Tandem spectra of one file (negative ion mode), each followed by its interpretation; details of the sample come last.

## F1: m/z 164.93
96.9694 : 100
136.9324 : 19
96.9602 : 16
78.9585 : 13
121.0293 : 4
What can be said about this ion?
Reads as inorganic or metal-containing ion. Observed at 9.3 min. Collision energy 30.

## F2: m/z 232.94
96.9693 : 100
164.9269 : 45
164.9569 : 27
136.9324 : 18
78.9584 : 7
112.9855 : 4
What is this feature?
Reads as inorganic or metal-containing ion. Observed at 9.3 min. Collision energy 30.

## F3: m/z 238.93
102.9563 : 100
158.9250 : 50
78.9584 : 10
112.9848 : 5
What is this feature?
Reads as inorganic or metal-containing ion. The spectrum may be mixed. Observed at 9.2 min. Collision energy 30.

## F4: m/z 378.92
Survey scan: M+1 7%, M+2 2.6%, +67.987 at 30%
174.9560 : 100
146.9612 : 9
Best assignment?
Reads as inorganic or metal-containing ion. Observed at 9.2 min. Collision energy 30.

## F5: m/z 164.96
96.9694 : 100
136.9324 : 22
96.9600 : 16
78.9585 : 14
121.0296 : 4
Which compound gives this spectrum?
Reads as inorganic or metal-containing ion. Observed at 9.2 min. Collision energy 30.

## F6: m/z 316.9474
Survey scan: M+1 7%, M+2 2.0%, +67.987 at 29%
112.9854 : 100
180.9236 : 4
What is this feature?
Reads as inorganic or metal-containing ion. Observed at 9.1 min. Collision energy 30.

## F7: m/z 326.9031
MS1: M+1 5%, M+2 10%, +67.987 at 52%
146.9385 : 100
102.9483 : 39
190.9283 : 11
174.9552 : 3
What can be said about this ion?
Reads as inorganic or metal-containing ion. Observed at 9.2 min. Collision energy 30.

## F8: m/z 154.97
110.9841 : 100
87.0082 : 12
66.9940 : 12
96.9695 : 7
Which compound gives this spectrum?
Reads as inorganic or metal-containing ion. Observed at 9.0 min. Collision energy 30.

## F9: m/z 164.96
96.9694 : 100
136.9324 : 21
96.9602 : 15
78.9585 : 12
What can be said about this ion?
Reads as inorganic or metal-containing ion. Observed at 9.0 min. Collision energy 30.

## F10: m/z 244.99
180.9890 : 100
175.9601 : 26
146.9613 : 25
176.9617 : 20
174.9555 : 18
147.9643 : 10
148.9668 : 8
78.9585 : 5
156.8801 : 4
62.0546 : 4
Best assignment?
Reads as inorganic or metal-containing ion. Observed at 9.2 min. Collision energy 30.

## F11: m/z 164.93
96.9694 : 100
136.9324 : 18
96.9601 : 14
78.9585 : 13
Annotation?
Reads as inorganic or metal-containing ion. Observed at 9.1 min. Collision energy 30.

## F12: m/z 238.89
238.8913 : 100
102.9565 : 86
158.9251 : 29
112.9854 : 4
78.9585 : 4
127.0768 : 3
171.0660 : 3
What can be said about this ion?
Reads as inorganic or metal-containing ion. The spectrum may be mixed. Observed at 9.1 min. Collision energy 30.

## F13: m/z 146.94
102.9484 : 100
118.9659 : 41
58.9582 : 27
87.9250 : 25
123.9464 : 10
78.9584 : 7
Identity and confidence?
Reads as inorganic or metal-containing ion. Observed at 9.1 min. Collision energy 30.

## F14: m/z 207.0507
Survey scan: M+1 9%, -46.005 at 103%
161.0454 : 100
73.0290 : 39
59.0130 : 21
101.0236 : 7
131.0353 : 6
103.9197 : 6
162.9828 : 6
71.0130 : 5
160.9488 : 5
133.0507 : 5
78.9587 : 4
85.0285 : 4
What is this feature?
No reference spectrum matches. No confident formula. Low-mass fragments fit 161.0454 C6H9O5-, 73.0290 C3H5O2-. Possible markers: 161.0454 (hexose fragment). Observed at 9.3 min. Collision energy 30.

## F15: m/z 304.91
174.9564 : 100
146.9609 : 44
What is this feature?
Reads as inorganic or metal-containing ion. Observed at 9.2 min. Collision energy 30.

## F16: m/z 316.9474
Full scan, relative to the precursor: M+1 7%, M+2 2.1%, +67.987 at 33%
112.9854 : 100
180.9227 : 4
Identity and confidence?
Reads as inorganic or metal-containing ion. Observed at 9.3 min. Collision energy 30.

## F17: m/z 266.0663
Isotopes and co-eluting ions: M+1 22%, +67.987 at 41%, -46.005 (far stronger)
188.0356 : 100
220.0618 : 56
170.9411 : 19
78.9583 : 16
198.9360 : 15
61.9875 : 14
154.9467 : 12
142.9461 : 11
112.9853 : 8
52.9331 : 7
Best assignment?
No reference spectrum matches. No confident formula. Observed at 9.2 min. Collision energy 30.

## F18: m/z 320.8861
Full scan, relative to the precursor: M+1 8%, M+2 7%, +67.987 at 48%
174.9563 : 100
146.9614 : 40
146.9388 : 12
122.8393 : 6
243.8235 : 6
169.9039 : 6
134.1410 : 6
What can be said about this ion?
Reads as inorganic or metal-containing ion. Observed at 9.3 min. Collision energy 30.

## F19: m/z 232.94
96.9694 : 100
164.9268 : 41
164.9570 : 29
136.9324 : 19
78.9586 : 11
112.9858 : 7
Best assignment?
Reads as inorganic or metal-containing ion. Observed at 9.1 min. Collision energy 30.

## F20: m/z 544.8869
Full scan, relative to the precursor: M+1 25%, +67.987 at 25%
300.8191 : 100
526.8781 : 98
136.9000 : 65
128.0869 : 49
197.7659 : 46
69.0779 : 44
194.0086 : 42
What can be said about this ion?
Reads as inorganic or metal-containing ion. Observed at 9.2 min. Collision energy 30.

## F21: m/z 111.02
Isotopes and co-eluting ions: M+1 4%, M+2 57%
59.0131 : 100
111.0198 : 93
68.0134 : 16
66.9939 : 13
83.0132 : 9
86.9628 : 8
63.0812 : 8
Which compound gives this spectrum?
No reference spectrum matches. No confident formula. Low-mass fragments fit 83.0132 C4H3O2-. Observed at 9.1 min. Collision energy 30.

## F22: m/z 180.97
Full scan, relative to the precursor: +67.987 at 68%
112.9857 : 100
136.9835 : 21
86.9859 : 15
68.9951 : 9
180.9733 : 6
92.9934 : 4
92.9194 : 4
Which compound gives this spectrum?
Reads as inorganic or metal-containing ion. Observed at 9.2 min. Collision energy 30.

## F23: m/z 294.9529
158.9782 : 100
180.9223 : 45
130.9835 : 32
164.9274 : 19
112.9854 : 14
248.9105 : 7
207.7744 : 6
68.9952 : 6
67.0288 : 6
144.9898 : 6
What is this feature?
Reads as inorganic or metal-containing ion. The spectrum may be mixed. Observed at 9.2 min. Collision energy 30.

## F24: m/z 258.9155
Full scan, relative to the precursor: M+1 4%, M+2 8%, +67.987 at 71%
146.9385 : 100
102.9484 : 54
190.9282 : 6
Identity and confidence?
Reads as inorganic or metal-containing ion. Observed at 9.3 min. Collision energy 30.

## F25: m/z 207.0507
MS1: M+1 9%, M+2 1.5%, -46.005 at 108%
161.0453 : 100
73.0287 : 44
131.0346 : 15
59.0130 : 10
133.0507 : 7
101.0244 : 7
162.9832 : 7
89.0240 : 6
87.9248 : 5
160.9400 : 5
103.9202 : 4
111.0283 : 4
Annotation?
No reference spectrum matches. No confident formula. Low-mass fragments fit 161.0453 C6H9O5-, 133.0507 C5H9O4-, 131.0346 C5H7O4-, 101.0244 C4H5O3-, 89.0240 C3H5O3-. Possible markers: 161.0453 (hexose fragment). Observed at 9.1 min. Collision energy 30.

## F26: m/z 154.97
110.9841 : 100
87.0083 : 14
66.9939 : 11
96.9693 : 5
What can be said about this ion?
Reads as inorganic or metal-containing ion. Observed at 9.2 min. Collision energy 30.

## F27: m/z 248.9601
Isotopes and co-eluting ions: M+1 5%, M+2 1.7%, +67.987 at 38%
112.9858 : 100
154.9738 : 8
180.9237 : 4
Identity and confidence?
Reads as inorganic or metal-containing ion. A better scan would help confirm this. Observed at 9.1 min. Collision energy 30.

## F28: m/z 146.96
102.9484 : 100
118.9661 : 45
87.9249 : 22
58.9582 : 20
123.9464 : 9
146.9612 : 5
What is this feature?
Reads as inorganic or metal-containing ion. The spectrum may be mixed. Observed at 9.1 min. Collision energy 30.

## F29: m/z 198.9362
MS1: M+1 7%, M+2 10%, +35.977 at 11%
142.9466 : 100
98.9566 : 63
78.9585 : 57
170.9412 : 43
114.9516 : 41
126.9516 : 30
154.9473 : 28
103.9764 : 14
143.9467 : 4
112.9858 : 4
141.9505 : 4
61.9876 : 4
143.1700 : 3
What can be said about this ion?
Reads as inorganic or metal-containing ion. Observed at 9.3 min. Collision energy 30.

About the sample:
Sample origin: Zea mays
Acquired on: Thermo Q Exactive Orbitrap
Run details: treatment: control temperature (normal day / normal night); time: 16 days after pollination; method: negative mode; material: Maize kernel; chromatography: Reversed phase; ACE Excel 2 C18-PFP (100 x 2.1mm, 2um)
Data set: 2014 Biotron Experiment Metabolites
